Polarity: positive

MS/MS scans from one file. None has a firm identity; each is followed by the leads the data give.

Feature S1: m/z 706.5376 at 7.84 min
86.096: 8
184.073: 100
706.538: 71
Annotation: Lipid PC 30:0 (C38H76NO8P, [M+H]+); chains and positions are not fixed.
Fragment ions: m/z 706.538 C38H77NO8P+ precursor | m/z 184.073 C5H15NO4P+ | m/z 86.096 C5H12N+

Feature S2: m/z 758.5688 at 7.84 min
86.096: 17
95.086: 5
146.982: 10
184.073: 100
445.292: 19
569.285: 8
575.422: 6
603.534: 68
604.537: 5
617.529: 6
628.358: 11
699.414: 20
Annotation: C42H81NO8P+; most likely C42H80NO8P as [M+H]+. No structure assigned.
Candidates for C42H80NO8P [M+H]+, with the chance of each: PE-NMe(18:1(11Z)/18:1(9Z)), CCCCCCC=CCCCCCCCCCC(=O)OCC(COP(=O)(O)OCCNC)OC(=O)CCCCCCCC=CCCCCCCCC: 0.16 | other: 0.84
Fragment ions: m/z 603.534 C39H71O4+ | m/z 445.292 C20H46O8P+ | m/z 184.073 C5H15NO4P+ | m/z 95.086 C7H11+ | m/z 86.096 C5H12N+

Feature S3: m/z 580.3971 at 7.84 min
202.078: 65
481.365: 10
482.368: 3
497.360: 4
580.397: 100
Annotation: Tentative composition C29H59NO8P+.
Fragment ions: m/z 580.397 C29H59NO8P+ precursor | m/z 497.360 C25H54O7P+ | m/z 481.365 C25H54O6P+

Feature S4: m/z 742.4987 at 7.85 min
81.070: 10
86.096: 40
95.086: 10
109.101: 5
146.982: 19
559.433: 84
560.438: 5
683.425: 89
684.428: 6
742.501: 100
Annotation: C38H74NNaO9P+; most likely C38H74NO9P as [M+Na]+. No structure assigned.
Fragment ions: m/z 742.501 C38H74NNaO9P+ precursor | m/z 683.425 C35H65NaO9P+ | m/z 559.433 C33H60NaO5+ | m/z 146.982 C2H5NaO4P+ | m/z 109.101 C8H13+ | m/z 95.086 C7H11+ | m/z 86.096 C5H12N+ | m/z 81.070 C6H9+

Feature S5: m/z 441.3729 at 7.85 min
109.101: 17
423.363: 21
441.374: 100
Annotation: C30H49O2+; most likely C30H48O2 as [M+H]+. No structure assigned.
Fragment ions: m/z 441.374 C30H49O2+ precursor | m/z 423.363 C30H47O+ | m/z 109.101 C8H13+

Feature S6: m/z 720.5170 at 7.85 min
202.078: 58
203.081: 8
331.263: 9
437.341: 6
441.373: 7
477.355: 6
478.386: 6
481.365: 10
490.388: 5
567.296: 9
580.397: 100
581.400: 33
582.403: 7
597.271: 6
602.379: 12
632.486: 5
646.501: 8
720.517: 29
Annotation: A weak lead: PC 30:1;O, C38H75NO9P, [M]+. This scan alone may not settle the call.
Fragment ions: m/z 720.517 C38H75NO9P+ precursor | m/z 580.397 C29H59NO8P+ | m/z 481.365 C25H54O6P+ | m/z 331.263 C22H35O2+

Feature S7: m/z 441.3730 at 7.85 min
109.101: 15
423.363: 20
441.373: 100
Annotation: C30H49O2+; most likely C30H48O2 as [M+H]+. No structure assigned.
Fragment ions: m/z 441.373 C30H49O2+ precursor | m/z 423.363 C30H47O+ | m/z 109.101 C8H13+

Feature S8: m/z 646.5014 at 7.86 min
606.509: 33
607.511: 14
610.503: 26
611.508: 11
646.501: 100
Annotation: Reads as inorganic or metal-containing ion.

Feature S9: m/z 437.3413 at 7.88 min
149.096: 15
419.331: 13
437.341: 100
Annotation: Composition C30H45O2+; not identified further.
Fragment ions: m/z 437.341 C30H45O2+ precursor | m/z 419.331 C30H43O+ | m/z 149.096 C10H13O+

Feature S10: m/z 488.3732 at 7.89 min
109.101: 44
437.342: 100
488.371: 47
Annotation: Composition C30H50NO4+; not identified further.

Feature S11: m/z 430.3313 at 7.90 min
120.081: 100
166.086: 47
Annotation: C27H44NO3+; most likely C27H43NO3 as [M+H]+. No structure assigned.
Fragment ions: m/z 166.086 C9H12NO2+ | m/z 120.081 C8H10N+

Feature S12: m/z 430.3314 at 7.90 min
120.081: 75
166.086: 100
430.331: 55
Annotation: A weak lead: FA 18:1 amide of phenylalanine, C27H43NO3, [M+H]+.
Fragment ions: m/z 430.331 C27H44NO3+ precursor | m/z 166.086 C9H12NO2+ | m/z 120.081 C8H10N+

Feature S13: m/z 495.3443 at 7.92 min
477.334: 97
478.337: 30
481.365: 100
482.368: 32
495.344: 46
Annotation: Tentative composition C30H48NaO4+. This scan alone may not settle the call. Much of the strong signal is not assigned to this ion.

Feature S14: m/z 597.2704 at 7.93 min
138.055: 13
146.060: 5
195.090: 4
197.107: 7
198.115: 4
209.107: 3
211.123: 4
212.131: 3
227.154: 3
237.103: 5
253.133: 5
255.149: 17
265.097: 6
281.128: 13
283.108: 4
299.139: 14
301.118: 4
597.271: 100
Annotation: The ion at 299.139 would be the monomer if this is a proton-bound dimer. By mass alone: 138.055 C7H8NO2+. Ranked ion formulas (unconfirmed): C34H37N4O6+ 0.17.

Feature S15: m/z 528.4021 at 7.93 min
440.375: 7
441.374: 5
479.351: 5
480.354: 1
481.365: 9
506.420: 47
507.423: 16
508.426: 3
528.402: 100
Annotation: Tentative composition C31H55NNaO4+. This ion alone may not settle the call.

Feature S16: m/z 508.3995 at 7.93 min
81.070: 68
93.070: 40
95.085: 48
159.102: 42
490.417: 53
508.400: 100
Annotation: C30H54NO5+; most likely C30H50O5 as [M+NH4]+. No structure assigned. This ion alone may not settle the call.
Fragment ions: m/z 508.400 C30H54NO5+ precursor | m/z 159.102 C8H15O3+ | m/z 95.085 C7H11+ | m/z 93.070 C7H9+ | m/z 81.070 C6H9+

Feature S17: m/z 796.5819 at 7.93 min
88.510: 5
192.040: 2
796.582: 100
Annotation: Composition C43H84NNaO8P+; not identified further. This ion alone may not settle the call.

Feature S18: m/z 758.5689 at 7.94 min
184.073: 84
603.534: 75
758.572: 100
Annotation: [M+H]+ of C42H80NO8P; a weak lead is PE-NMe(18:1(11Z)/18:1(9Z)), CCCCCCC=CCCCCCCCCCC(=O)OCC(COP(=O)(O)OCCNC)OC(=O)CCCCCCCC=CCCCCCCCC or something close to it.
Candidates for C42H80NO8P [M+H]+, with the chance of each: PE-NMe(18:1(11Z)/18:1(9Z)), CCCCCCC=CCCCCCCCCCC(=O)OCC(COP(=O)(O)OCCNC)OC(=O)CCCCCCCC=CCCCCCCCC: 0.19 | PE-NMe(16:1(9Z)/20:1(11Z)), CCCCCCC=CCCCCCCCC(=O)OCC(COP(=O)(O)OCCNC)OC(=O)CCCCCCCCCC=CCCCCCCCC: 0.04 | PE-NMe(20:1(11Z)/16:1(9Z)), CCCCCCC=CCCCCCCCC(=O)OC(COC(=O)CCCCCCCCCC=CCCCCCCCC)COP(=O)(O)OCCNC: 0.03 | other: 0.74
Fragment ions: m/z 758.572 C42H81NO8P+ precursor | m/z 603.534 C39H71O4+ | m/z 184.073 C5H15NO4P+

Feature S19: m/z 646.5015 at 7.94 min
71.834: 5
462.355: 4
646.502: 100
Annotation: Tentative composition C37H69NNaO6+. This ion alone may not settle the call.

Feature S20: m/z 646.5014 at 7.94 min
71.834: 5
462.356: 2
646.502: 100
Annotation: Tentative composition C37H69NNaO6+. This ion alone may not settle the call.

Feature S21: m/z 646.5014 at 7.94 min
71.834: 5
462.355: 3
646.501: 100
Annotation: Tentative composition C37H69NNaO6+. This ion alone may not settle the call.

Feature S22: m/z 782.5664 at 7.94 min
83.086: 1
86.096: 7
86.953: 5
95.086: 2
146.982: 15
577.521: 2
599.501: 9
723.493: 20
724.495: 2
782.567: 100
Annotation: Tentative composition C42H82NNaO8P+.
Fragment ions: m/z 782.567 C42H82NNaO8P+ precursor | m/z 723.493 C39H73NaO8P+ | m/z 599.501 C37H68NaO4+ | m/z 577.521 C37H69O4+ | m/z 146.982 C2H5NaO4P+ | m/z 95.086 C7H11+ | m/z 86.096 C5H12N+ | m/z 83.086 C6H11+

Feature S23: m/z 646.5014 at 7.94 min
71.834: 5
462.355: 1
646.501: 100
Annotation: Tentative composition C37H69NNaO6+. This ion alone may not settle the call.

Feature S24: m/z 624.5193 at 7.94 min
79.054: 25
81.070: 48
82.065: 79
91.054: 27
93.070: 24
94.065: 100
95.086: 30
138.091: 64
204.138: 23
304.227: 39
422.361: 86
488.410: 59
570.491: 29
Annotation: Tentative composition C37H70NO6+. This scan alone may not settle the call.
Fragment ions: m/z 304.227 C19H30NO2+ | m/z 204.138 C13H18NO+ | m/z 95.086 C7H11+ | m/z 93.070 C7H9+ | m/z 91.054 C7H7+ | m/z 81.070 C6H9+ | m/z 79.054 C6H7+

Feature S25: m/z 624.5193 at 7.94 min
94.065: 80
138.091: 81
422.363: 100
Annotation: Tentative composition C37H70NO6+.
Fragment ions: m/z 422.363 C26H48NO3+
